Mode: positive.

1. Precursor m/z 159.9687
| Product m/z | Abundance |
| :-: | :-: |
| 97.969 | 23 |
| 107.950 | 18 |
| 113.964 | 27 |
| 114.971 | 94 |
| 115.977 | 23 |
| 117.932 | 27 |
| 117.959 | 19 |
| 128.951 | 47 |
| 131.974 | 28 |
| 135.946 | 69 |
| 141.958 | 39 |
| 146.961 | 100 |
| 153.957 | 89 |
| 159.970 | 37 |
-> Likely inorganic or metal-containing ion. Elutes at 11.2 min.

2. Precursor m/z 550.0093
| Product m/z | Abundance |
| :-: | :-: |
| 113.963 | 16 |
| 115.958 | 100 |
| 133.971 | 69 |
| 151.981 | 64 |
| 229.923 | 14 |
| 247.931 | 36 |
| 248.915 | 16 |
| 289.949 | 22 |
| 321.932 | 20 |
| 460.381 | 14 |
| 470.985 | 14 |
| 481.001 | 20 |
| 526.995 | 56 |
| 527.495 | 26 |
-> Likely inorganic or metal-containing ion. This scan alone may not settle the call. Elutes at 11.3 min.

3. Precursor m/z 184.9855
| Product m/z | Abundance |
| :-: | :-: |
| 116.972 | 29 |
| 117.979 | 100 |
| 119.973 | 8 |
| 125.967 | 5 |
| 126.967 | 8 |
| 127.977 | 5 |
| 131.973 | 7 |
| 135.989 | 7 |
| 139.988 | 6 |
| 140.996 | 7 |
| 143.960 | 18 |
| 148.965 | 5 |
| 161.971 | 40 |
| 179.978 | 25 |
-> Likely inorganic or metal-containing ion. Elutes at 12.7 min.

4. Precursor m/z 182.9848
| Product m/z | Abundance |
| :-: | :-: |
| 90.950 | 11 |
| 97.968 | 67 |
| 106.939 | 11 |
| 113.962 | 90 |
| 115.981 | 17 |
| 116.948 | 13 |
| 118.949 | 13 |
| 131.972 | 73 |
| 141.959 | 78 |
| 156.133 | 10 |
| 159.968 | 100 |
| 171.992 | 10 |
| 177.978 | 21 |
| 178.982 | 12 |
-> Likely inorganic or metal-containing ion. Elutes at 12.6 min.

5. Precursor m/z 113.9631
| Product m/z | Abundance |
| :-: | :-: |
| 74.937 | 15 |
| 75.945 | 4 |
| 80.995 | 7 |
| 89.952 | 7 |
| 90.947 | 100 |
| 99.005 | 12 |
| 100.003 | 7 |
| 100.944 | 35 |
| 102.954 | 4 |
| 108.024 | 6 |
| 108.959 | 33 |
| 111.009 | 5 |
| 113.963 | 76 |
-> Likely inorganic or metal-containing ion. Elutes at 12.7 min.

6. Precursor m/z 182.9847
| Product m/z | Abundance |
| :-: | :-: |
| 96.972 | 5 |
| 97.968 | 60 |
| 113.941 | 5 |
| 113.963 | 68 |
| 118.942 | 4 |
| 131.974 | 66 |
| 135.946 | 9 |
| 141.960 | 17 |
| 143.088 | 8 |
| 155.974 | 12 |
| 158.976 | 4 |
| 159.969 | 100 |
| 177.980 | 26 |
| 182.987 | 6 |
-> Likely inorganic or metal-containing ion. Elutes at 11.4 min.

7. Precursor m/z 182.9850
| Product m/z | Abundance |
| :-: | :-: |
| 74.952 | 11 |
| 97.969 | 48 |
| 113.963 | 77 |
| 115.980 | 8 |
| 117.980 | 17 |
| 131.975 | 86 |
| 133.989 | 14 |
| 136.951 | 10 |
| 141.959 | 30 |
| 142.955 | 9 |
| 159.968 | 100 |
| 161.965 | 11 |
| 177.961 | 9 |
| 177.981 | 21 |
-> Likely inorganic or metal-containing ion. Elutes at 12.6 min.

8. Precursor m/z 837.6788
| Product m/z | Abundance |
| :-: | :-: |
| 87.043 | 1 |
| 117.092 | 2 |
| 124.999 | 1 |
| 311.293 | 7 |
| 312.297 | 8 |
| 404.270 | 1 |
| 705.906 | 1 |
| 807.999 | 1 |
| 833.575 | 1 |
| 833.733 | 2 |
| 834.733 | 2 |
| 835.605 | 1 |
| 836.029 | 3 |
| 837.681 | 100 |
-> Tentative composition C48H94NaO9+. This ion alone may not settle the call. Elutes at 11.9 min.

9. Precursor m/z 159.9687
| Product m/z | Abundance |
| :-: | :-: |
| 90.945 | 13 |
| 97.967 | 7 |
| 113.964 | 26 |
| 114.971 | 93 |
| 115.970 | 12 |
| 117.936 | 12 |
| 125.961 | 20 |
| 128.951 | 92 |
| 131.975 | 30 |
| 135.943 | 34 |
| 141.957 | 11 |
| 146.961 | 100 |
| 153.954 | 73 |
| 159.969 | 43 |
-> Likely inorganic or metal-containing ion. Elutes at 11.1 min.

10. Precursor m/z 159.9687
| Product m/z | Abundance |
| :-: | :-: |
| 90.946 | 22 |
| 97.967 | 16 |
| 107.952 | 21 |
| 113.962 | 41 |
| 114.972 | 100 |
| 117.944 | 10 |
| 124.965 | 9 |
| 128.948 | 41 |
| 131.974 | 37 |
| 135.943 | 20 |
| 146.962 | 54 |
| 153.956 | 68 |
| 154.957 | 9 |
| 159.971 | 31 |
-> Likely inorganic or metal-containing ion. Elutes at 11.2 min.

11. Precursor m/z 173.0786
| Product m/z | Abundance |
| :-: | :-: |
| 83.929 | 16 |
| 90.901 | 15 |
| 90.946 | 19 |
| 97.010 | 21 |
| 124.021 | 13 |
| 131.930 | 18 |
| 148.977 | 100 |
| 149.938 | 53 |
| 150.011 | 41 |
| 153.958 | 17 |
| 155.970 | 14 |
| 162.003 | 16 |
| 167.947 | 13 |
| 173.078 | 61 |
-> Likely inorganic or metal-containing ion. This scan alone may not settle the call. Elutes at 11.1 min.

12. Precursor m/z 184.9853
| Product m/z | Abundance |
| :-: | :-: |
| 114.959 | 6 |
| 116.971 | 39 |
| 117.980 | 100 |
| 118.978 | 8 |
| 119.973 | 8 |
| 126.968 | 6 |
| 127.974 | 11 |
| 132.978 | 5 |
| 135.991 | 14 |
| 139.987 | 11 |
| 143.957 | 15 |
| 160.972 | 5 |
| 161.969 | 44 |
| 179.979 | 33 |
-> Likely inorganic or metal-containing ion. Elutes at 12.7 min.

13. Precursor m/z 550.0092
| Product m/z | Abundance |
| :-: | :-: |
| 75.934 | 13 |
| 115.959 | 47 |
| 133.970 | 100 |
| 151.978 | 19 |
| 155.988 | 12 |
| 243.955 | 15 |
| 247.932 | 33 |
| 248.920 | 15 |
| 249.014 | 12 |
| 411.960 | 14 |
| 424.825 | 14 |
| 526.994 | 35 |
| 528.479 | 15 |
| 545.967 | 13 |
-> Likely inorganic or metal-containing ion. This scan alone may not settle the call. Elutes at 11.3 min.

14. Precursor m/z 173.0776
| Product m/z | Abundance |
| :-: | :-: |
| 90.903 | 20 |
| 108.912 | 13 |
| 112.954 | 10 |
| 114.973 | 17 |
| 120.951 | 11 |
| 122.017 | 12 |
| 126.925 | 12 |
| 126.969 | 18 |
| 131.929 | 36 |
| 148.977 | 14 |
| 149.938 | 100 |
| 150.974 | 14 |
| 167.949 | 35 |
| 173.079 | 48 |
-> Tentative composition C6H14NaO4+. This scan alone may not settle the call. Some main peaks are unassigned, so the spectrum may be mixed. Elutes at 11.3 min.

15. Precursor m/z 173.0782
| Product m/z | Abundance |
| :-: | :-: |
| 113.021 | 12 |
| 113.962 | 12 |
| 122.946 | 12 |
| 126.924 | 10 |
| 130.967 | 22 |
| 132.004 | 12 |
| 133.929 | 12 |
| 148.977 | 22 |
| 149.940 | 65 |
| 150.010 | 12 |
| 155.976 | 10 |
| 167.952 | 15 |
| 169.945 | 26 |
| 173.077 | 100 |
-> Tentative composition C6H14NaO4+. This scan alone may not settle the call. Some main peaks are unassigned, so the spectrum may be mixed. Elutes at 11.3 min.

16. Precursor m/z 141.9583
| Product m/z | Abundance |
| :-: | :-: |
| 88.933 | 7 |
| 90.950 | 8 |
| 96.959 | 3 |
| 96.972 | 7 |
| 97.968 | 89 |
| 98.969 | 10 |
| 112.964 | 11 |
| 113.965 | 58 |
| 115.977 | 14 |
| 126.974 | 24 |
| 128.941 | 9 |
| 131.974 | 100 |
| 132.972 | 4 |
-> Likely inorganic or metal-containing ion. Elutes at 11.2 min.

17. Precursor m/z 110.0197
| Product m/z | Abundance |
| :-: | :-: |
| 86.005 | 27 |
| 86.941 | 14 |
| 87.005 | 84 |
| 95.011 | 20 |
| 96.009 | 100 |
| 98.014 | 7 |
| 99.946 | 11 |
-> Probably not a sample metabolite as such: magnesium adduct ion, MgC2H4N3O+. This scan alone may not settle the call. Elutes at 11.0 min.

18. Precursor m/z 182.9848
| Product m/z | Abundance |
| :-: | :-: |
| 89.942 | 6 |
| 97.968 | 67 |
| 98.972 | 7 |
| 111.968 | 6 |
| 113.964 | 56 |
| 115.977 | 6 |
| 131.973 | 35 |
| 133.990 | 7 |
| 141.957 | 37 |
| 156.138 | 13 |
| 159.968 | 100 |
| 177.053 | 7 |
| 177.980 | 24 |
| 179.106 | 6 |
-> Likely inorganic or metal-containing ion. Elutes at 11.3 min.

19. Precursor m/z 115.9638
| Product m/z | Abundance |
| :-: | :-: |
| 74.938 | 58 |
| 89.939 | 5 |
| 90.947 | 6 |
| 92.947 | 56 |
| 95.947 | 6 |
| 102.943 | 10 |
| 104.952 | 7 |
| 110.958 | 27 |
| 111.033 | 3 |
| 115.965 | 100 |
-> Likely inorganic or metal-containing ion. Elutes at 12.7 min.

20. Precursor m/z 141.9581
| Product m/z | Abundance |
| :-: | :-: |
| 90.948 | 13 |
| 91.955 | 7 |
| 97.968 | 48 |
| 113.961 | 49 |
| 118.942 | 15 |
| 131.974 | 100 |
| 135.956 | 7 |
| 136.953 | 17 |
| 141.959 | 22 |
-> Likely inorganic or metal-containing ion. Elutes at 11.2 min.

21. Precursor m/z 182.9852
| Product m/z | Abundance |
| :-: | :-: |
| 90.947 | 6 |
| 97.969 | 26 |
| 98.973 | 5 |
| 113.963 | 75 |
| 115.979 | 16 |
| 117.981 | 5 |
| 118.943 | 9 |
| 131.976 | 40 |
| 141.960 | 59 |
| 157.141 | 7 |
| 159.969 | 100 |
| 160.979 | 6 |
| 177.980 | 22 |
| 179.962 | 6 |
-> Likely inorganic or metal-containing ion. Elutes at 11.3 min.

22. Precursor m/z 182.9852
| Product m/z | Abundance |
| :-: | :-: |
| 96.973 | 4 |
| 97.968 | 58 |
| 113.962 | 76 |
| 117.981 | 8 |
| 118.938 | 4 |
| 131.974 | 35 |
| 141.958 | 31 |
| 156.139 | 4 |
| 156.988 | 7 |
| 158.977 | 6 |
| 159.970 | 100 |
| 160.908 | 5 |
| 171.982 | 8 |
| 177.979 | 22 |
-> Likely inorganic or metal-containing ion. Elutes at 12.6 min.

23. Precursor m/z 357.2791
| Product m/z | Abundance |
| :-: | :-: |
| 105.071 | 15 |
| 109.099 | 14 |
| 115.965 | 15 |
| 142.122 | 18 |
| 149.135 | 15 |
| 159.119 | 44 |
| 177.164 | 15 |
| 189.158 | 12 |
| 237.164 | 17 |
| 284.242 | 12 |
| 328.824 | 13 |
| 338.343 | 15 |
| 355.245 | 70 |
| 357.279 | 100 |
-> Tentative composition C24H37O2+. This scan alone may not settle the call. Some main peaks are unassigned, so the spectrum may be mixed. Elutes at 12.0 min.

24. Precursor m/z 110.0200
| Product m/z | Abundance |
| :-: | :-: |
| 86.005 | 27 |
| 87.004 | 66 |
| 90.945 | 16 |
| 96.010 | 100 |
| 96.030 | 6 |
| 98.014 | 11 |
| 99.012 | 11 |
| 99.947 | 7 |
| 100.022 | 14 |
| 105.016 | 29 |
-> Probably not a sample metabolite as such: magnesium adduct ion, MgC2H4N3O+. This scan alone may not settle the call. Elutes at 11.0 min.

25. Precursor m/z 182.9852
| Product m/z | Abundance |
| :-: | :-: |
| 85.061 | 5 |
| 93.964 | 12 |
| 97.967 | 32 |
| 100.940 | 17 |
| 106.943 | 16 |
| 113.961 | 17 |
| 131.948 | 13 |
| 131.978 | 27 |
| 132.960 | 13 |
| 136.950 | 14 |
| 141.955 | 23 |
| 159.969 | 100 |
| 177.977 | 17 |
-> Likely inorganic or metal-containing ion. Elutes at 12.5 min.

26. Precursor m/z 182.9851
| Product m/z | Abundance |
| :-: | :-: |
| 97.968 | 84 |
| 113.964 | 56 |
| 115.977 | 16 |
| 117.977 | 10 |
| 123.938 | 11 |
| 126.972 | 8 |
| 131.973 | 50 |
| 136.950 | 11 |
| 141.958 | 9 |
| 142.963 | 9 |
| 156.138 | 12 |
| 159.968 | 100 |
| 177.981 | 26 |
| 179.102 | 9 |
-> Likely inorganic or metal-containing ion. Elutes at 11.3 min.

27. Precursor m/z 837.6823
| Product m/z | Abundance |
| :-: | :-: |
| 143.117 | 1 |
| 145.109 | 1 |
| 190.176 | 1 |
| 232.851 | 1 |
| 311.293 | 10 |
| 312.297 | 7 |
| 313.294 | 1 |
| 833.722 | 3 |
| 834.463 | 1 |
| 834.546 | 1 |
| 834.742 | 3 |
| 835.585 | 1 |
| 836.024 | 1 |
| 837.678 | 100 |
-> Tentative composition C48H94NaO9+. This ion alone may not settle the call. Elutes at 11.9 min.

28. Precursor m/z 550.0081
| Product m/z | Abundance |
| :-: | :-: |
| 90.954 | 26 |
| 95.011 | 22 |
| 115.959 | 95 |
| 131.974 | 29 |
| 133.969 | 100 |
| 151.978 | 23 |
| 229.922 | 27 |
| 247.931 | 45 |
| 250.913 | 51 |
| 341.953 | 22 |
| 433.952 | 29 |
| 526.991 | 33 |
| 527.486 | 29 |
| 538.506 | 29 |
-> Likely inorganic or metal-containing ion. This scan alone may not settle the call. Elutes at 11.2 min.

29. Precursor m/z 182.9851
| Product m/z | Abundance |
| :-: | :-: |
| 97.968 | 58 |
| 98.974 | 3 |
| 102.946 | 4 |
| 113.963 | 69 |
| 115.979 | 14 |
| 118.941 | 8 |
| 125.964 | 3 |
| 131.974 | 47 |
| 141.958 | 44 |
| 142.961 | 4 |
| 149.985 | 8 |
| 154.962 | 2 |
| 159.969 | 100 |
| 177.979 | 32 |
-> Likely inorganic or metal-containing ion. Elutes at 11.0 min.

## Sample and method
Species: Homo sapiens
Acquired on: maXis
Method: RP C18 LC-MS/MS positive, maXis qTOF
Extract: 90% ethanol
Material: feces (swab extract)
Study: AMG 500 antibiotics 09222016
